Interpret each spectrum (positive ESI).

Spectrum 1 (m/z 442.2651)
70.0641:102[C4H8N+] 86.0946:78[C5H12N+] 133.0634:63 173.1267:49 185.1616:195 213.0905:255[C14H13O2+] 230.1116:999 231.1177:104 233.0654:74[C10H9N4O3+] 244.1318:105[C10H18N3O4+ (C10H18N2O2 lost)]
Assignment: Ion C20H36N5O6+, likely [M+H]+ of C20H35N5O6; structure open. (p = 0.78). RT = 1.7 min.
Ranked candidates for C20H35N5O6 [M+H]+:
  CCC(C)C(N)C(=O)NC(C(=O)N1CCCC1C(=O)NC(CC(N)=O)C(=O)O)C(C)C (in silico) 10%
  CC(C)CC(N)C(=O)NC(C(=O)N1CCCC1C(=O)NC(CC(N)=O)C(=O)O)C(C)C (in silico) 5%
  something else 85%

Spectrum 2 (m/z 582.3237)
129.1007:785 212.1036:189[C9H14N3O3+] 215.1393:999[C10H19N2O3+] 216.1388:120[C14H18NO+] 240.1285:512[C6H18N5O5+] 343.2283:145 351.1610:270[C11H23N6O7+] 368.1900:133 465.2478:150 582.3243:451[C26H44N7O8+ (precursor)]
Assignment: Ion C26H44N7O8+, likely [M+H]+ of C26H43N7O8; structure open. A better scan would help confirm this. (p = 0.74). RT = 1.8 min

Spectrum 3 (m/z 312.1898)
70.0660:136[C4H8N+] 116.0734:172 169.1306:283 176.0645:119[C5H10N3O4+ (C10H16 lost)] 208.0949:117[C11H14NO3+ (C4H12N2O lost)] 213.1223:999[C10H17N2O3+ (C5H9NO lost)] 214.1182:119[C9H16N3O3+ (C6H10O lost)] 215.1344:144 263.1125:144 278.0415:166
Assignment: [M+H]+ of C15H25N3O4; probably Val-pro-pro, CC(C)C(N)C(=O)N1CCCC1C(=O)N1CCCC1C(=O)O or a near isomer. (p = 0.79). RT = 1.8 min.
Ranked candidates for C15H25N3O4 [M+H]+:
  Val-pro-pro, CC(C)C(N)C(=O)N1CCCC1C(=O)N1CCCC1C(=O)O 79%
  something else 21%

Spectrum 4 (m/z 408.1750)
86.0977:124[C5H12N+] 114.1067:77 136.0740:165[C8H10NO+] 179.0884:81 213.1151:111 226.1140:86 229.0082:86[C7H5N2O7+ (C12H21N lost)] 245.1131:999[C10H17N2O5+ (C9H9NO2 lost)] 246.1191:302 296.0748:77[C13H14NO7+ (C6H12N2 lost)]
Assignment: Best ion formula, uncertain: C19H26N3O7+. (p = 0.58). RT = 1.8 min.
Ranked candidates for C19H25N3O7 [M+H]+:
  Tyr-Pro-Glu, NC(Cc1ccc(O)cc1)C(=O)N1CCCC1C(=O)NC(CCC(=O)O)C(=O)O 21%
  COC(=O)CC(NC(=O)C1CCCN1C(=O)C(N)Cc1ccc(O)cc1)C(=O)O (in silico) 3%
  something else 76%

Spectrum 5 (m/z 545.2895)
195.0777:173[C9H11N2O3+] 202.1160:278 203.1094:343 213.0853:185 215.1385:999[C10H19N2O3+] 216.1348:199[C9H18N3O3+] 230.1140:718[C9H16N3O4+] 308.7545:145 316.1847:375 332.1481:213[C13H22N3O7+]
Assignment: Ion C23H41N6O9+, likely [M+H]+ of C23H40N6O9; structure open. Class: Carboxylic acids and derivatives. A better scan would help confirm this. (p = 0.92). RT = 1.8 min.
Ranked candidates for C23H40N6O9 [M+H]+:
  CC(C)C(NC(=O)C1CCCN1C(=O)C(NC(=O)C(CCC(N)=O)NC(=O)C(N)C(C)O)C(C)O)C(=O)O (in silico) 19%
  something else 81%

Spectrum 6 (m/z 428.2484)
70.0657:75[C4H8N+] 101.0699:69[C4H9N2O+] 116.0690:75 130.0461:101 147.0760:316[C5H11N2O3+] 157.1331:123[C8H17N2O+] 217.1162:89 227.1015:269[C10H15N2O4+] 244.1289:999[C10H18N3O4+ (C9H16N2O2 lost)] 245.1331:142
Assignment: Ion C19H34N5O6+, likely [M+H]+ of C19H33N5O6; structure open. A better scan would help confirm this. (p = 0.73). RT = 1.8 min.
Ranked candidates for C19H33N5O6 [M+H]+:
  CCC(C)C(NC(=O)C(C)N)C(=O)N1CCCC1C(=O)NC(CCC(N)=O)C(=O)O (in silico) 9%
  CC(C)CC(NC(=O)C(C)N)C(=O)N1CCCC1C(=O)NC(CCC(N)=O)C(=O)O (in silico) 6%
  something else 85%

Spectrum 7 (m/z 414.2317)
84.0401:73 120.0789:80[C8H10N+] 130.0491:120[C5H8NO3+] 147.0800:151[C10H11O+] 213.1228:476[C10H17N2O3+] 226.1137:89[C5H16N5O5+ (C13H16O lost)] 227.1079:125[C15H15O2+ (C3H17N5O4 lost)] 231.1252:73 244.1293:999[C10H18N3O4+ (C8H14N2O2 lost)] 245.1265:74[C9H17N4O4+ (C9H15NO2 lost)]
Assignment: Ion C18H32N5O6+, likely [M+H]+ of C18H31N5O6; structure open. Class: Polypeptides. A better scan would help confirm this. (p = 0.91). RT = 1.8 min.
Ranked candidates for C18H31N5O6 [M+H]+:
  CCC(C)C(NC(=O)CN)C(=O)N1CCCC1C(=O)NC(CCC(N)=O)C(=O)O (in silico) 10%
  CC(C)CC(NC(=O)CN)C(=O)N1CCCC1C(=O)NC(CCC(N)=O)C(=O)O (in silico) 9%
  something else 81%

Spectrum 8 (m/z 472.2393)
84.0459:275[C4H6NO+] 180.1132:533[C9H14N3O+] 181.0971:470[C9H13N2O2+] 183.1141:466[C9H15N2O2+] 208.1075:999[C10H14N3O2+] 209.0941:517 229.1171:501[C10H17N2O4+] 355.1594:453[C15H23N4O6+ (C5H11NO2 lost)] 454.2259:587[C20H32N5O7+ (H2O lost)] 455.2283:229
Assignment: Best ion formula, uncertain: C20H34N5O8+. A better scan would help confirm this. (p = 0.63). RT = 1.8 min

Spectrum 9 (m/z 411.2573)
70.0641:100[C4H8N+] 130.0495:61[C5H8NO3+] 147.0744:55 171.1505:177[C9H19N2O+] 183.1143:54[C9H15N2O2+] 210.0862:55[C9H12N3O3+] 213.1247:999[C10H17N2O3+ (C10H18N2O2 lost)] 214.1270:86 227.1026:76[C10H15N2O4+ (C10H20N2O lost)] 244.1297:318[C10H18N3O4+ (C10H17NO lost)]
Assignment: Ion C20H35N4O5+, likely [M+H]+ of C20H34N4O5; structure open. (p = 0.74). RT = 1.9 min.
Ranked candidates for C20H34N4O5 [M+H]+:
  CC(C)C(N)C(=O)NC(C(=O)N1CCCC1C(=O)N1CCCC1C(=O)O)C(C)C 15%
  something else 85%

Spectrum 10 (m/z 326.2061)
70.0662:260[C4H8N+] 86.0953:86[C5H12N+] 116.0702:199[C5H10NO2+] 146.0279:82 175.1188:90 183.1460:123 213.1241:999[C10H17N2O3+ (C6H11NO lost)] 215.1395:70[C10H19N2O3+ (C6H9NO lost)] 239.2486:77 240.0972:77[C10H14N3O4+ (C6H14 lost)]
Assignment: Ion C16H28N3O4+, likely [M+H]+ of C16H27N3O4; structure open. (p = 0.79). RT = 1.9 min.
Ranked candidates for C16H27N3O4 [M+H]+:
  Ile-Pro-Pro, CCC(C)C(N)C(=O)N1CCCC1C(=O)N1CCCC1C(=O)O 31%
  Leu-Pro-Pro, CC(C)CC(N)C(=O)N1CCCC1C(=O)N1CCCC1C(=O)O 28%
  Pro-Ile-Pro, CCC(C)C(NC(=O)C1CCCN1)C(=O)N1CCCC1C(=O)O 3%
  something else 38%

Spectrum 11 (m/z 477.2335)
113.0744:55 150.0552:63[C8H8NO2+] 151.0628:311 157.0951:276 168.0658:94[C8H10NO3+] 214.0546:212[C9H12NO3S+] 217.1133:60 229.1557:999[C11H21N2O3+] 249.0888:184 378.1334:84[C14H24N3O7S+ (C6H13N lost)]
Assignment: Ion C20H37N4O7S+, likely [M+H]+ of C20H36N4O7S; structure open. (p = 0.82). RT = 2.0 min

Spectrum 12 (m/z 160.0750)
78.0397:52 91.0542:119[C7H7+ (C3H3NO lost)] 105.0416:67 106.0500:52 112.1005:71 117.0568:52 118.0657:127[C8H8N+ (C2H2O lost)] 142.0687:77 143.0733:59 160.0754:999[C10H10NO+ (precursor)]
Assignment: Ion C10H10NO+, likely [M+H]+ of C10H9NO; structure open. (p = 0.77). RT = 2.0 min.
Ranked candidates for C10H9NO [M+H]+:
  N-Acetylindole, CC(=O)n1ccc2ccccc21 20%
  something else 80%

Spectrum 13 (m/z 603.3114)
70.0624:93 147.0733:81 169.1329:118[C9H17N2O+] 197.1282:200[C10H17N2O2+] 227.1018:110 228.1028:102[C14H14NO2+] 244.1299:999[C10H18N3O4+] 245.1320:136 358.1543:94[C17H20N5O4+] 457.2402:102
Assignment: Best ion formula, uncertain: C29H43N6O8+. A better scan would help confirm this. (p = 0.67). RT = 2.0 min.
Ranked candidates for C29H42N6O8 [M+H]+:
  CC(C)C(N)C(=O)N1CCCC1C(=O)NC(Cc1ccc(O)cc1)C(=O)N1CCCC1C(=O)NC(CCC(N)=O)C(=O)O 24%
  something else 76%

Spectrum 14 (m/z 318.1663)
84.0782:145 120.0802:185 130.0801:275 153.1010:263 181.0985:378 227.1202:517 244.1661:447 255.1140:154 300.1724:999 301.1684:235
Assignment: Best ion formula, uncertain: C13H24N3O6+. This spectrum alone may not be enough to confirm it. Some main peaks are unassigned, so the spectrum may be mixed. RT = 2.0 min

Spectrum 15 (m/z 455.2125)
162.0938:89 168.0802:80[C12H10N+] 169.1322:113[C9H17N2O+] 181.0953:108[C9H13N2O2+] 195.0740:297 215.1370:999[C10H19N2O3+] 240.0574:78 286.0917:80[C12H16NO7+ (C8H15N3O lost)] 350.1409:87 431.1778:80
Assignment: Ion C20H31N4O8+, likely [M+H]+ of C20H30N4O8; structure open. Class: Polypeptides. A better scan would help confirm this. (p = 0.88). RT = 2.1 min.
Ranked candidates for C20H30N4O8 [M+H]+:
  CC(C)C(NC(=O)C1CCCN1C(=O)C(CCC(=O)O)NC(=O)C1CCC(=O)N1)C(=O)O (in silico) 18%
  something else 82%

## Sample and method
Sample origin: Pseudomonas aeruginosa
Acquired on: microTOF LC
Strain: PA14
Extract: ethyl acetate/methanol
Genotype: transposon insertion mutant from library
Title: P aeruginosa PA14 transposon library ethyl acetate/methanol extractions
Keywords: proteomics
